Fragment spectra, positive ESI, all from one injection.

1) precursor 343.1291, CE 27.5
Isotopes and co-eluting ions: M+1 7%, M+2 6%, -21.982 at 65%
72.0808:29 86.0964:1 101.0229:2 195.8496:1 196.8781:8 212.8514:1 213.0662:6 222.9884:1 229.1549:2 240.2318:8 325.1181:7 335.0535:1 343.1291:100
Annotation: Neutral losses: H2O to 325.1181. Ion formula probably C18H19N2O5+. This ion alone may not settle the call. Confidence 0.52. RT = 133 s

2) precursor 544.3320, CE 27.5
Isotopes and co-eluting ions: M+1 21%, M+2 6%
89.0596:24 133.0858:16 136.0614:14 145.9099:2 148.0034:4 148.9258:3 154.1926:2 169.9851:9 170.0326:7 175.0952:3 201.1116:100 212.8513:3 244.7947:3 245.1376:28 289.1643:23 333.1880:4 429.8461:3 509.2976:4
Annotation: [M+NH4]+ of C24H46O12; best candidate, uncertain: O=C(CCCCCCC(=O)OCCOCCOCCOCCO)OCCOCCOCCOCCO. Confidence 0.59. RT = 131 s.
Chance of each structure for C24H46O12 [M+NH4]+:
- O=C(CCCCCCC(=O)OCCOCCOCCOCCO)OCCOCCOCCOCCO 0.59
- something else 0.41

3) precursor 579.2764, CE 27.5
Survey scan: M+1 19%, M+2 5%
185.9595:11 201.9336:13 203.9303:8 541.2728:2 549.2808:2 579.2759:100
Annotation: The ion is C25H48KO12+. This ion alone may not settle the call. RT = 132 s

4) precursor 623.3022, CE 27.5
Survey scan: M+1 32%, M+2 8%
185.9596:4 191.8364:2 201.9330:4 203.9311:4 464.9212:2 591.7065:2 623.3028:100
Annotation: The ion is C27H52KO13+. This ion alone may not settle the call. RT = 132 s

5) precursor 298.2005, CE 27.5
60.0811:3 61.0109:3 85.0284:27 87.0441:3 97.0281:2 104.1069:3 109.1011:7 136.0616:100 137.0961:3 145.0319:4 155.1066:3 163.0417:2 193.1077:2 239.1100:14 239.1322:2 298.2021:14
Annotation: Low-mass fragments fit 136.0616 C5H6N5+, 109.1011 C8H13+, 85.0284 C4H5O2+. Often a marker: 136.0616 (protonated adenine), 85.0284 (the acylcarnitine marker); isomers are possible. The spectrum may be mixed. RT = 131 s

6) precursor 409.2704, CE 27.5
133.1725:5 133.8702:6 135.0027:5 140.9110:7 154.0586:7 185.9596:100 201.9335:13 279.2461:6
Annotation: The ion is C22H42KO4+. This ion alone may not settle the call. The spectrum may be mixed. RT = 131 s

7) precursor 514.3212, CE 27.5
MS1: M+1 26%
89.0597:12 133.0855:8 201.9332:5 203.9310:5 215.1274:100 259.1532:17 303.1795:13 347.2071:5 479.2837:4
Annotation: Fragment formulas: 259.1532 C13H23O5+, 215.1274 C11H19O4+, 133.0855 C6H13O3+, 89.0597 C4H9O2+. C23H48NO11+; most likely C23H44O11 as [M+NH4]+. No structure assigned. Confidence 0.88. RT = 132 s.
Chance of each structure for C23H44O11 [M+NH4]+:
- O=C(O)CCCCCCCC(=O)OCCOCCOCCOCCOCCOCCOCCO (in silico) 0.15
- O=C(CCCCCCCC(=O)OCCOCCOCCOCCO)OCCOCCOCCO (in silico) 0.07
- something else 0.78

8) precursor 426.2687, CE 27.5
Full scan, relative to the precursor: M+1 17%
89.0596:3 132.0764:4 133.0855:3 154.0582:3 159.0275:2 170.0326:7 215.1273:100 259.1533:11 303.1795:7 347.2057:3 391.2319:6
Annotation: C19H40NO9+; most likely C19H36O9 as [M+NH4]+. No structure assigned. Confidence 0.88. RT = 135 s.
Chance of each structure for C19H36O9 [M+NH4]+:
- O=C(O)CCCCCCCC(=O)OCCOCCOCCOCCOCCO (in silico) 0.16
- something else 0.84

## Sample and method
MS platform: Thermo Q Exactive Orbitrap
Method: positive mode
Run type: pooled QC
Run details: genotype: WT; chromatography: Reversed phase; Imtakt Cadenza CD-C18 (150 x 2.1mm, 3um); material: Heart; treatment: High Fat Diet
Data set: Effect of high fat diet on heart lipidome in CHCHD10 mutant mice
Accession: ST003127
